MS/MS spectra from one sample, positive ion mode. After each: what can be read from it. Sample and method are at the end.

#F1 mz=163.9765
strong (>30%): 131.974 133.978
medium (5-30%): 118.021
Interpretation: Likely inorganic or metal-containing ion. A better scan would help confirm this. Confidence 0.51. RT 18.0 min.

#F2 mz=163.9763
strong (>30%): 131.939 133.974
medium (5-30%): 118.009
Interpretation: Likely inorganic or metal-containing ion. A better scan would help confirm this. Confidence 0.69. RT 18.0 min.

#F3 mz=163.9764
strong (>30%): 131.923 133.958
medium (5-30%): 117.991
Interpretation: Likely inorganic or metal-containing ion. A better scan would help confirm this. Confidence 0.61. RT 18.0 min.

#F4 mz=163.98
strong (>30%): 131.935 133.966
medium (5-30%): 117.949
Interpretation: Likely inorganic or metal-containing ion. Confidence 0.80. RT 18.0 min.

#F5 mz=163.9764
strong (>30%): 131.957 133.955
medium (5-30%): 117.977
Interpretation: Reads as iron adduct ion (FeC3H8O4+). A better scan would help confirm this. Confidence 0.81. RT 18.0 min.

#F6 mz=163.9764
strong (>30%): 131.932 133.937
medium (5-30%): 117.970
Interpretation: Likely inorganic or metal-containing ion. A better scan would help confirm this. Confidence 0.76. RT 18.1 min.

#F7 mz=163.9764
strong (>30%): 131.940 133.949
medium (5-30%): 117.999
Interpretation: Likely inorganic or metal-containing ion. A better scan would help confirm this. Confidence 0.71. RT 18.1 min.

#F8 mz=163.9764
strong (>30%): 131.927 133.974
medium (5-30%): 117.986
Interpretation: Likely inorganic or metal-containing ion. A better scan would help confirm this. Confidence 0.60. RT 18.1 min.

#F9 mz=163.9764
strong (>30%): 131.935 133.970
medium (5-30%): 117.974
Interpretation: Likely inorganic or metal-containing ion. A better scan would help confirm this. Confidence 0.67. RT 18.1 min.

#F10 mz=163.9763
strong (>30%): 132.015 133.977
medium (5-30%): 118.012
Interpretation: Likely inorganic or metal-containing ion. A better scan would help confirm this. Confidence 0.64. RT 18.1 min.

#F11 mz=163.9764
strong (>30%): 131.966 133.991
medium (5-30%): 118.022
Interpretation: Reads as iron adduct ion (FeC3H8O4+). A better scan would help confirm this. Confidence 0.86. RT 18.1 min.

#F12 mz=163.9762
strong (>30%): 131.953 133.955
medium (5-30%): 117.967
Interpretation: Likely inorganic or metal-containing ion. A better scan would help confirm this. Confidence 0.76. RT 18.2 min.

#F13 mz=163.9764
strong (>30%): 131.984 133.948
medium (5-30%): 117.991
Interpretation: Reads as nickel adduct ion (NiC7H6O+). A better scan would help confirm this. Confidence 0.55. RT 18.2 min.

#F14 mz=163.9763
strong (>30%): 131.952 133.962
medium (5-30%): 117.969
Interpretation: Likely inorganic or metal-containing ion. Confidence 0.80. RT 18.2 min.

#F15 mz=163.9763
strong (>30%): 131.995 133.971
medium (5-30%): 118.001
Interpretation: Likely inorganic or metal-containing ion. A better scan would help confirm this. Confidence 0.74. RT 18.2 min.

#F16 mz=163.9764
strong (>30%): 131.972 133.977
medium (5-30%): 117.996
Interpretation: Likely inorganic or metal-containing ion. A better scan would help confirm this. Confidence 0.69. RT 18.2 min.

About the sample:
Acquired on: LTQ Orbitrap Velos (Thermo Scientific)
Study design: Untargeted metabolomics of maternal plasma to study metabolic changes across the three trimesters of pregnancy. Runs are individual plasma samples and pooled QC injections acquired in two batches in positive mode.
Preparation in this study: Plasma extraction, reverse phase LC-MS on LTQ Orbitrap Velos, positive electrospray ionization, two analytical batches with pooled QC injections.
This injection: run type: pooled QC
Project: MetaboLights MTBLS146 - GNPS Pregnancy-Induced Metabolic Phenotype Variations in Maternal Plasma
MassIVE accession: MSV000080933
